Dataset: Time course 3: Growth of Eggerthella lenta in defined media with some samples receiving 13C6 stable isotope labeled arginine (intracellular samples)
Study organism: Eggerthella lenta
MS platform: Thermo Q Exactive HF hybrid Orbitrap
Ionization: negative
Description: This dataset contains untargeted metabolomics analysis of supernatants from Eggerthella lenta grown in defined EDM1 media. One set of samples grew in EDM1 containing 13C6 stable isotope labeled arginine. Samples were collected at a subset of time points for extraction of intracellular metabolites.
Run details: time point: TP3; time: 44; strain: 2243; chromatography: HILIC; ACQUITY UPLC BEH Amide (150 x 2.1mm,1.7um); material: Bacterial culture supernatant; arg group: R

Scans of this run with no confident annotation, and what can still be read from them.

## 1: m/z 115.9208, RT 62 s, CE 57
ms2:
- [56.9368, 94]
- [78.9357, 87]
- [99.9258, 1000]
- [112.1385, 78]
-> Likely inorganic or metal-containing ion. (p = 0.65)

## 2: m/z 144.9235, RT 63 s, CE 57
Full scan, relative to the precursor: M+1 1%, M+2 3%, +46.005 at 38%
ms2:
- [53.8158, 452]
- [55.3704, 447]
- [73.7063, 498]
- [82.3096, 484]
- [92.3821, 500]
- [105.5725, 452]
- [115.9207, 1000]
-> Likely inorganic or metal-containing ion. A better scan would help confirm this. (p = 0.78)

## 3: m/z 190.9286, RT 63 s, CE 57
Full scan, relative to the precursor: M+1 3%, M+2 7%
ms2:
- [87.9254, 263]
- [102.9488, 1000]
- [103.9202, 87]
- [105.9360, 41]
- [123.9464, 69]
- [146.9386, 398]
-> Likely inorganic or metal-containing ion. (p = 0.80)

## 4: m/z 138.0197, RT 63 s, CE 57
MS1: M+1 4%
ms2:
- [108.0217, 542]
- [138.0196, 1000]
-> Likely formula C6H5NO3 ([M-H]-, ion C6H4NO3-).

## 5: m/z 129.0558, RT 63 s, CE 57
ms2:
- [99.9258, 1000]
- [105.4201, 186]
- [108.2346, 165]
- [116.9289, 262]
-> Best ion formula, uncertain: C6H9O3-. Much of the strong signal is not assigned to this ion. The spectrum may be mixed.

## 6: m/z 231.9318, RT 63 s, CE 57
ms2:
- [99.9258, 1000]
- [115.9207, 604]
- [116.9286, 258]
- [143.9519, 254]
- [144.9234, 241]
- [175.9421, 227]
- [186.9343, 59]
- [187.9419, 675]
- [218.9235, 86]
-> Likely inorganic or metal-containing ion. (p = 0.80)

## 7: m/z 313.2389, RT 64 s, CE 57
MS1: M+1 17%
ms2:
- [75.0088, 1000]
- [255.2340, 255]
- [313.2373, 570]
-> Likely formula C18H34O4 ([M-H]-, ion C18H33O4-). (p = 0.77).
Fragment ions: 313.2373: precursor; 255.2340: C16H31O2- loss of C2H2O2; 75.0088: C2H3O3-

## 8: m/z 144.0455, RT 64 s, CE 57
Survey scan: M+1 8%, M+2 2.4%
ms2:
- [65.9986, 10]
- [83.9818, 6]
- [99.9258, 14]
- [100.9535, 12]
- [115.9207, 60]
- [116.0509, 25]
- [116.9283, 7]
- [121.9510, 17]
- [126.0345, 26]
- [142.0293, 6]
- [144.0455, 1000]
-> Likely formula C9H7NO ([M-H]-, ion C9H6NO-).

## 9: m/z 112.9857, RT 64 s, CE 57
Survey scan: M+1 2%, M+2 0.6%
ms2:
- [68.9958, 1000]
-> [M-H]- of C2HF3O2, probably Trifluoroacetic acid, O=C(O)C(F)(F)F. Class: Carboxylic acids and derivatives. A better scan would help confirm this. (p = 0.72).
Fragment ions: 68.9958: CF3- loss of CO2
Structure candidates for C2HF3O2 [M-H]-, most likely first: Trifluoroacetic acid, O=C(O)C(F)(F)F 0.72; none of these 0.28

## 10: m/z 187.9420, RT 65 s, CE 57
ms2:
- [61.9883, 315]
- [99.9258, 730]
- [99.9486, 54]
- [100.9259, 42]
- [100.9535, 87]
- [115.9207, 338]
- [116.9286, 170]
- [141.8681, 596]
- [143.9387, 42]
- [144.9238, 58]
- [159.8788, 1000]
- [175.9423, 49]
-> Likely inorganic or metal-containing ion. (p = 0.80) The spectrum may be mixed.

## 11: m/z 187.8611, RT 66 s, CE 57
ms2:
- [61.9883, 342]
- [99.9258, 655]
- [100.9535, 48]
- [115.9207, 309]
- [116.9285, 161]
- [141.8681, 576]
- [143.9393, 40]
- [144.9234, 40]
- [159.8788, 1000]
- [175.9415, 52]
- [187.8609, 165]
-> Likely inorganic or metal-containing ion. (p = 0.80) The spectrum may be mixed.

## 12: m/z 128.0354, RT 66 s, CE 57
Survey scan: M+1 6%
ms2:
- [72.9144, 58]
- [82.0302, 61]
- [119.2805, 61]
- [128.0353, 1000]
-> Ion formula C5H6NO3-; adduct and structure open. A better scan would help confirm this.

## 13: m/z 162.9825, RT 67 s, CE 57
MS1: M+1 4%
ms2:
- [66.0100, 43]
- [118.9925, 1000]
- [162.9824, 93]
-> [M-H]- of C3HF5O2, probably PFPrA, O=C(O)C(F)(F)C(F)(F)F. (p = 0.84).
Fragment ions: 162.9824: precursor; 118.9925: C2F5- loss of CO2
Structure candidates for C3HF5O2 [M-H]-, most likely first: PFPrA, O=C(O)C(F)(F)C(F)(F)F 0.84; none of these 0.16

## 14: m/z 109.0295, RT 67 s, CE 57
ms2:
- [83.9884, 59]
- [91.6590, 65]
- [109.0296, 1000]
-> Ion formula C6H5O2-; adduct and structure open. A better scan would help confirm this.

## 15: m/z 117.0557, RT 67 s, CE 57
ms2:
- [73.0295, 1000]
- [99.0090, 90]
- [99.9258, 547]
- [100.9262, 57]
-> Best ion formula, uncertain: C5H9O3-. The call may need more than this one scan. (p = 0.84) The spectrum may be mixed.
Fragment ions: 73.0295: C3H5O2- loss of C2H4O
Structure candidates for C5H10O3 [M-H]-, most likely first: 2-Hydroxy-3-methylbutyric acid, CC(C)C(O)C(=O)O 0.30; CCCC(O)C(=O)O 0.07; 2-hydroxy-2-methylbutyric acid, CCC(C)(O)C(=O)O 0.04; 5-hydroxypentanoic acid, O=C(O)CCCCO 0.04; none of these 0.55

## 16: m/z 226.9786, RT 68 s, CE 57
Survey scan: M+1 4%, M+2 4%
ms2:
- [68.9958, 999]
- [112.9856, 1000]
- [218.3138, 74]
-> Ion formula C4HF6O4-; adduct and structure open. A better scan would help confirm this. (p = 0.93).
Fragment ions: 112.9856: C2F3O2- loss of C2HF3O2; 68.9958: CF3- loss of C3HF3O4

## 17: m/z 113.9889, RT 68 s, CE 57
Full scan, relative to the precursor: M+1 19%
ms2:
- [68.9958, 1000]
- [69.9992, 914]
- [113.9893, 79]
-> [M-H]- of C2HF3O2, probably Trifluoroacetic acid, O=C(O)C(F)(F)F. Class: Carboxylic acids and derivatives. The selected precursor is its M+1 isotope peak. (p = 0.71)

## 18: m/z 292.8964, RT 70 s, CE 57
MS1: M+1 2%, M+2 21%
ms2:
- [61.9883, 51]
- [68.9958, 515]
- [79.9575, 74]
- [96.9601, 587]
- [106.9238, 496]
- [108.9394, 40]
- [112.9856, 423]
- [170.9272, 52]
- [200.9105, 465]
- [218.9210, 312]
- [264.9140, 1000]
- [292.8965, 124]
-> Likely inorganic or metal-containing ion. (p = 0.80)

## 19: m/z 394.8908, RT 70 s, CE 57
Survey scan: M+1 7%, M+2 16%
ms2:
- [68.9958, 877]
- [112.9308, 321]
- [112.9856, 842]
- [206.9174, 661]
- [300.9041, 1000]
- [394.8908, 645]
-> Likely inorganic or metal-containing ion. (p = 0.80)
